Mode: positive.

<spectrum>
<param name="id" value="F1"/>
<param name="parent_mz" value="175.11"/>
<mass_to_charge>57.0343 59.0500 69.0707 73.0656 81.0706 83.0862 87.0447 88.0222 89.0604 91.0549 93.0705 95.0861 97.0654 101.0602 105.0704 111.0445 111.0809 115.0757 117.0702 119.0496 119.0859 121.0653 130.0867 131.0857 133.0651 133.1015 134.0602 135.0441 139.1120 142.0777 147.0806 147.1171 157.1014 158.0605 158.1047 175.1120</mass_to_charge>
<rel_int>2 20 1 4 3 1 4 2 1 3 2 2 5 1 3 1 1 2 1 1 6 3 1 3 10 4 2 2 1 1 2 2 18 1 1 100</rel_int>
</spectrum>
Fragments with one fitting formula: 157.1014 C12H13+, 139.1120 C9H15O+, 133.1015 C10H13+, 131.0857 C10H11+, 119.0859 C9H11+, 115.0757 C6H11O2+, 105.0704 C8H9+, 97.0654 C6H9O+, 95.0861 C7H11+, 93.0705 C7H9+, 87.0447 C4H7O2+. Eluted at 2477 s.

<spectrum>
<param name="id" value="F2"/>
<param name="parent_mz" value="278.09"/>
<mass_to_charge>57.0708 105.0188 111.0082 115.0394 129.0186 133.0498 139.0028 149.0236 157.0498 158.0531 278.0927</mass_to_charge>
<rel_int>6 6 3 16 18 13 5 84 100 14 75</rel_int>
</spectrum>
Fragments with one fitting formula: 157.0498 C7H9O4+, 133.0498 C5H9O4+, 129.0186 C5H5O4+, 115.0394 C5H7O3+, 105.0188 C3H5O4+. Eluted at 2477 s.

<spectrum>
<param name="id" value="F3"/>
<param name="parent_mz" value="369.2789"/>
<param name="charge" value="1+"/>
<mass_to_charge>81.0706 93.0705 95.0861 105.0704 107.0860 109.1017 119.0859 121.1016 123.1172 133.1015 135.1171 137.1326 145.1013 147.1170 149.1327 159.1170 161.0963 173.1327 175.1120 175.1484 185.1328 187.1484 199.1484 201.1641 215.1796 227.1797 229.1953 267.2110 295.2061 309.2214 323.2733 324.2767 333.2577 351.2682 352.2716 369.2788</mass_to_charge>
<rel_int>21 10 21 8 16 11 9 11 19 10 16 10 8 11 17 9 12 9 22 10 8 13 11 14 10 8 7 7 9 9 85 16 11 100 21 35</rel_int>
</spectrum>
Fragments with one fitting formula: 173.1327 C13H17+, 159.1170 C12H15+, 149.1327 C11H17+, 147.1170 C11H15+, 145.1013 C11H13+, 137.1326 C10H17+, 135.1171 C10H15+, 133.1015 C10H13+, 123.1172 C9H15+, 121.1016 C9H13+, 119.0859 C9H11+, 109.1017 C8H13+, 107.0860 C8H11+, 105.0704 C8H9+, 95.0861 C7H11+, 93.0705 C7H9+. Eluted at 2478 s.

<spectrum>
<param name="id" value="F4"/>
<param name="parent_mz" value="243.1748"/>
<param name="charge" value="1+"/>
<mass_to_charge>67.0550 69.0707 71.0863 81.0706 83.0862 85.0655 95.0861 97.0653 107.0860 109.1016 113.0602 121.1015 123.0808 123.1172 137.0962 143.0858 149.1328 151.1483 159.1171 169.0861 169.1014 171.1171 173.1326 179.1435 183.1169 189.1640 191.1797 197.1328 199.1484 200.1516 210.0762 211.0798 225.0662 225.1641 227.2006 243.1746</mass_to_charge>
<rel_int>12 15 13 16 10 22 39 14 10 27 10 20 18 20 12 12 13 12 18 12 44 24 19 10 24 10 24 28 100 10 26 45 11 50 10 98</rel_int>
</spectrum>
Fragments with one fitting formula: 173.1326 C13H17+, 171.1171 C13H15+, 169.1014 C13H13+, 159.1171 C12H15+, 151.1483 C11H19+, 149.1328 C11H17+, 143.0858 C11H11+, 137.0962 C9H13O+, 123.1172 C9H15+, 123.0808 C8H11O+, 121.1015 C9H13+, 109.1016 C8H13+, 107.0860 C8H11+, 97.0653 C6H9O+, 95.0861 C7H11+. Eluted at 2478 s.

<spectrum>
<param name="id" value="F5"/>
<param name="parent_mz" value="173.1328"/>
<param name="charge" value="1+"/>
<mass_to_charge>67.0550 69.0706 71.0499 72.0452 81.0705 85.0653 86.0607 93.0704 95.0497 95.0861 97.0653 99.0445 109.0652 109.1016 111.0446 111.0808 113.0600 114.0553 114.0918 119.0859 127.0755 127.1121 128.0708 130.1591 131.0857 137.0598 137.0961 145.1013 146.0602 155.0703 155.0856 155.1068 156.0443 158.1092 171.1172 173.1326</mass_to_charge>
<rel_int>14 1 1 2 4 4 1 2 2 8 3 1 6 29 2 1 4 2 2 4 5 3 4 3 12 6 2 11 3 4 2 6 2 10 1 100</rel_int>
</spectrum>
Fragments with one fitting formula: 145.1013 C11H13+, 131.0857 C10H11+, 119.0859 C9H11+, 95.0861 C7H11+, 93.0704 C7H9+, 81.0705 C6H9+. Eluted at 2479 s.

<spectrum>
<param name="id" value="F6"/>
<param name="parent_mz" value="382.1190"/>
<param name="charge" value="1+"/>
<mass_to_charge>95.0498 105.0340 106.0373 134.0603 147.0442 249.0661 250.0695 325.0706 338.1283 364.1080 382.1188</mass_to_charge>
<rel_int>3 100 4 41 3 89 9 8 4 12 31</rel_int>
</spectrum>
No confident match or formula. Eluted at 2479 s.

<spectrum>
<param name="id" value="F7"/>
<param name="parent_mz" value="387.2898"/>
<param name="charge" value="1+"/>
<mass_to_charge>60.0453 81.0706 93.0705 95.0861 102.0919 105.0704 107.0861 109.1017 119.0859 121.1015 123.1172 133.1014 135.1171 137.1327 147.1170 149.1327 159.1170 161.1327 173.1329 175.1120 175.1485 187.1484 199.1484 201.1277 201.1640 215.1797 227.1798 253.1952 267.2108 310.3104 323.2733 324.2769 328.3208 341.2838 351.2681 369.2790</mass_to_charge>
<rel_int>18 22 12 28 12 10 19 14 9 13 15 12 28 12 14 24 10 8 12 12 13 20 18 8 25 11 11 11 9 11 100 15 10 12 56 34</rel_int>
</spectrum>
Fragments with one fitting formula: 173.1329 C13H17+, 161.1327 C12H17+, 159.1170 C12H15+, 149.1327 C11H17+, 147.1170 C11H15+, 137.1327 C10H17+, 135.1171 C10H15+, 133.1014 C10H13+, 123.1172 C9H15+, 121.1015 C9H13+, 119.0859 C9H11+, 109.1017 C8H13+, 107.0861 C8H11+, 105.0704 C8H9+, 102.0919 C5H12NO+, 95.0861 C7H11+, 93.0705 C7H9+. Eluted at 2479 s.

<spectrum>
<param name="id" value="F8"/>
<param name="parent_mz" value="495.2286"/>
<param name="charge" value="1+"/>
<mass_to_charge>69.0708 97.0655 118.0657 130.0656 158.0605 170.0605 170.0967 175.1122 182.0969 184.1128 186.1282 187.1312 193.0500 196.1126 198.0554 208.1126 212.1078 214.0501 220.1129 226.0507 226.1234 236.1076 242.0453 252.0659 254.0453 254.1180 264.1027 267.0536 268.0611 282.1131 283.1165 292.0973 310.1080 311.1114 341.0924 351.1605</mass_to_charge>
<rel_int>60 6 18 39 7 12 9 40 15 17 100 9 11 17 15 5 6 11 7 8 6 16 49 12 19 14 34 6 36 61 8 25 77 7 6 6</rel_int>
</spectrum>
Fragments with one fitting formula: 170.0967 C12H12N+, 130.0656 C9H8N+, 118.0657 C8H8N+. Often a marker: 130.0656 (indole methylene); isomers are possible. Eluted at 2480 s.

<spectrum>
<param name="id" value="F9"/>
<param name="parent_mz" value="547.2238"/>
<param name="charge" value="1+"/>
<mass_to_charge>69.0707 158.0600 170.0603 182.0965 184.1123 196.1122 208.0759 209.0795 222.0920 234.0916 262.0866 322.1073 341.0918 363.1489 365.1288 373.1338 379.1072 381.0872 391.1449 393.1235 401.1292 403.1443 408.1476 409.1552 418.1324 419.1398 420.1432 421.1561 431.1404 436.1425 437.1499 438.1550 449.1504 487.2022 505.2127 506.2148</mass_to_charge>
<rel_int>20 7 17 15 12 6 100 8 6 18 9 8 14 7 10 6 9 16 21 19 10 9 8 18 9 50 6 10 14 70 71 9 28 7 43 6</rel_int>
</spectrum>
Fragments with one fitting formula: 158.0600 C10H8NO+. Eluted at 2481 s.

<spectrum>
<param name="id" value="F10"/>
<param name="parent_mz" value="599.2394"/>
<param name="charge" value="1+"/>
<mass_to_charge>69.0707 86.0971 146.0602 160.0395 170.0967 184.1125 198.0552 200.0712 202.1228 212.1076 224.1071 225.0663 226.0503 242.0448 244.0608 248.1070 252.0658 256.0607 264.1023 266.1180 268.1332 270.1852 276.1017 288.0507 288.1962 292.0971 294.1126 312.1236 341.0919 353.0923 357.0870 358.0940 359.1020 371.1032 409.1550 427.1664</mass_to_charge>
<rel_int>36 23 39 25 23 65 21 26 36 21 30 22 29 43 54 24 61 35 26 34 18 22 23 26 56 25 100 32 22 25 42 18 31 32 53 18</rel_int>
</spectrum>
Fragments with one fitting formula: 170.0967 C12H12N+. Eluted at 2481 s.

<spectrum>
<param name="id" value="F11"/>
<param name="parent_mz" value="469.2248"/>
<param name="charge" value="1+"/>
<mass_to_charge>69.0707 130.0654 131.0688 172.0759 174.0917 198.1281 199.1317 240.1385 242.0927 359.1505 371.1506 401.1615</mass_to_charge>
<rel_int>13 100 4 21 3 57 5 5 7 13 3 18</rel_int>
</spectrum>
Fragments with one fitting formula: 130.0654 C9H8N+. Often a marker: 130.0654 (indole methylene); isomers are possible. Eluted at 2484 s.

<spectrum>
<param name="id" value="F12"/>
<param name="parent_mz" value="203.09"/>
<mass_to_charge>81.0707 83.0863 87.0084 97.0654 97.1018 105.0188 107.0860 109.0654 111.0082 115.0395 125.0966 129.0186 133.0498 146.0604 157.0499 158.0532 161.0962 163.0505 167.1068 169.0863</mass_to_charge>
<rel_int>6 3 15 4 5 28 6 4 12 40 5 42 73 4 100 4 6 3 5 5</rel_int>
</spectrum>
Fragments with one fitting formula: 169.0863 C9H13O3+, 157.0499 C7H9O4+, 133.0498 C5H9O4+, 129.0186 C5H5O4+, 125.0966 C8H13O+, 115.0395 C5H7O3+, 105.0188 C3H5O4+. Eluted at 2484 s.

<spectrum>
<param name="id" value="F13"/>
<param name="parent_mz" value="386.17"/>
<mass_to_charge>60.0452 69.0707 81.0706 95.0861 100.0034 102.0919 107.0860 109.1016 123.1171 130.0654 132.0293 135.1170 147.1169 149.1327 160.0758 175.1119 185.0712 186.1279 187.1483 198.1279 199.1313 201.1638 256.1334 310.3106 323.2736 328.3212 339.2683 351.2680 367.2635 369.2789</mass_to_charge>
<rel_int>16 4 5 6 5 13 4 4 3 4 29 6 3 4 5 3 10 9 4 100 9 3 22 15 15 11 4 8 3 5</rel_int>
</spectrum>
Fragments with one fitting formula: 135.1170 C10H15+, 102.0919 C5H12NO+, 95.0861 C7H11+. Eluted at 2486 s.

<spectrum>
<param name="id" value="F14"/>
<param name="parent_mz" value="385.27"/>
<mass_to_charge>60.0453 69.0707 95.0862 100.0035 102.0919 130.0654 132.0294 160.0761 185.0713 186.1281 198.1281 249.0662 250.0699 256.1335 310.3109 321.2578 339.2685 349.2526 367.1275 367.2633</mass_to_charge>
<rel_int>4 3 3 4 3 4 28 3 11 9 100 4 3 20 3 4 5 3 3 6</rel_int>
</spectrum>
No annotation. Eluted at 2488 s.

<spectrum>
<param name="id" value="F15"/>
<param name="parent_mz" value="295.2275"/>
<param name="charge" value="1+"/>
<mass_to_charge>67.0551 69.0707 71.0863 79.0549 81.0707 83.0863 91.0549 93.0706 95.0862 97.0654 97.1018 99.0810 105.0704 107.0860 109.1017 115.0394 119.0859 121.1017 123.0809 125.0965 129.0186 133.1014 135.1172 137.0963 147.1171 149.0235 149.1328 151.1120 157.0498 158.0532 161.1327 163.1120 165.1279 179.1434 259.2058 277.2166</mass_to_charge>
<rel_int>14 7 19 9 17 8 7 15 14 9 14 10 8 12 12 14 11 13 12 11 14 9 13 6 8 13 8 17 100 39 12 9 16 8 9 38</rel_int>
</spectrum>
Fragments with one fitting formula: 165.1279 C11H17O+, 163.1120 C11H15O+, 161.1327 C12H17+, 151.1120 C10H15O+, 149.1328 C11H17+, 147.1171 C11H15+, 137.0963 C9H13O+, 135.1172 C10H15+, 133.1014 C10H13+, 125.0965 C8H13O+, 123.0809 C8H11O+, 121.1017 C9H13+, 119.0859 C9H11+, 115.0394 C5H7O3+, 109.1017 C8H13+, 107.0860 C8H11+, 105.0704 C8H9+, 99.0810 C6H11O+, 97.1018 C7H13+, 97.0654 C6H9O+, 95.0862 C7H11+. Eluted at 2488 s.

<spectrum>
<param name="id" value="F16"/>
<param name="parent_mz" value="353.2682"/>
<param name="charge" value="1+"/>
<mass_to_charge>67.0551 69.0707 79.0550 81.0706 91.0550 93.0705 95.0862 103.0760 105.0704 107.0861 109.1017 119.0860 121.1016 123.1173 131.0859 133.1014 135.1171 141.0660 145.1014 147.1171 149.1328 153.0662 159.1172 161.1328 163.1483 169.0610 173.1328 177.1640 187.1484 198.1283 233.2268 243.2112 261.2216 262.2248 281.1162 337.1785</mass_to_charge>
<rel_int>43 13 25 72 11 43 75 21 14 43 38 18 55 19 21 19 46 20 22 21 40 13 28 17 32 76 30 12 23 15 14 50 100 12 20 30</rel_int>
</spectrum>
Fragments with one fitting formula: 163.1483 C12H19+, 161.1328 C12H17+, 153.0662 C7H9N2O2+, 149.1328 C11H17+, 147.1171 C11H15+, 145.1014 C11H13+, 141.0660 C6H9N2O2+, 135.1171 C10H15+, 133.1014 C10H13+, 131.0859 C10H11+, 123.1173 C9H15+, 121.1016 C9H13+, 119.0860 C9H11+, 109.1017 C8H13+, 107.0861 C8H11+, 105.0704 C8H9+, 103.0760 C5H11O2+, 95.0862 C7H11+. Eluted at 2488 s.

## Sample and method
Organism or sample type: Aspergillus terreus
Acquired on: Q Exactive
Study: FAC-MS A terreus
